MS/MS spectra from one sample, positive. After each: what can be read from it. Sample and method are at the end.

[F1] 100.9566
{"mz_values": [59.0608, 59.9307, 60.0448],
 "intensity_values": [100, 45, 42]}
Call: No confident match or formula. RT 9.1 min.

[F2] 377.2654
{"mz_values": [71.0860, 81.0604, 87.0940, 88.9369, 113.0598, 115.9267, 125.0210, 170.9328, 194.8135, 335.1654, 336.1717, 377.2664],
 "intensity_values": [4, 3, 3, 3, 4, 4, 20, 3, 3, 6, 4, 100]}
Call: Ion C21H38NaO4+, likely [M+Na]+ of C21H38O4; structure open. RT 8.0 min.

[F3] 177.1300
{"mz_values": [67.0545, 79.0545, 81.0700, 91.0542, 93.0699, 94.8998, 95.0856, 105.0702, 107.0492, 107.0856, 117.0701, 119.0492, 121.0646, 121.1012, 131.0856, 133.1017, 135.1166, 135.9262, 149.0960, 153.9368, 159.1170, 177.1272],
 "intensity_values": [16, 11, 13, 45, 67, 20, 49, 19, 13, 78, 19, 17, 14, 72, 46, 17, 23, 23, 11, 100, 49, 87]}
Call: No annotation. RT 7.9 min.

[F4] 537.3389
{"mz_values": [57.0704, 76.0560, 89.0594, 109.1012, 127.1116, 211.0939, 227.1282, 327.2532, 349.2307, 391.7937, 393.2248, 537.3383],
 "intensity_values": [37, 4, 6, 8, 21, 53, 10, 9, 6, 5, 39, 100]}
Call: Ion formula probably C28H50NaO8+. RT 8.3 min.
Fragment ions: 537.3383 C28H50NaO8+ (precursor); 393.2248 C20H34NaO6+; 327.2532 C19H35O4+; 227.1282 C12H19O4+; 211.0939 C9H16NaO4+; 127.1116 C8H15O+; 109.1012 C8H13+; 57.0704 C4H9+

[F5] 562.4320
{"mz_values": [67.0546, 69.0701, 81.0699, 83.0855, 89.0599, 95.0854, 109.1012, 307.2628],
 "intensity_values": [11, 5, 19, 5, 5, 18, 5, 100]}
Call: Tentatively CCCCCC=CCC=CCCCCCCCC(=O)OCCOCCOCCOCCOCCOCCO or a related isomer (C30H56O8, [M+NH4]+). Class: Fatty Acyls. Confidence 0.63. RT 7.9 min.
Fragment ions: 307.2628 C20H35O2+; 109.1012 C8H13+; 95.0854 C7H11+; 83.0855 C6H11+; 81.0699 C6H9+; 69.0701 C5H9+; 67.0546 C5H7+
Chance of each structure for C30H56O8 [M+NH4]+: CCCCCC=CCC=CCCCCCCCC(=O)OCCOCCOCCOCCOCCOCCO 63%; none of these 37%

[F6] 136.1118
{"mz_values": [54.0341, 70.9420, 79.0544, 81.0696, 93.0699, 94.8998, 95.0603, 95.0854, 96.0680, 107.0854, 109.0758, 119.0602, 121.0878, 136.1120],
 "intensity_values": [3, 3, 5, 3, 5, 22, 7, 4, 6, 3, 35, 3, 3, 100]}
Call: Ion formula C9H14N+; adduct and structure open. RT 8.7 min.

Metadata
Organism or sample type: Homo sapiens
Acquired on: Q Exactive
Extract: ethanol-water (9:1)
Method: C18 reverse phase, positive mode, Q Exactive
Treatment: sleep restriction/sleep loss
Time: visit 2
Material: stool
Dataset: ONR Primary - Stool
Tags: metabolomics, GNPS, Humans, Sleep
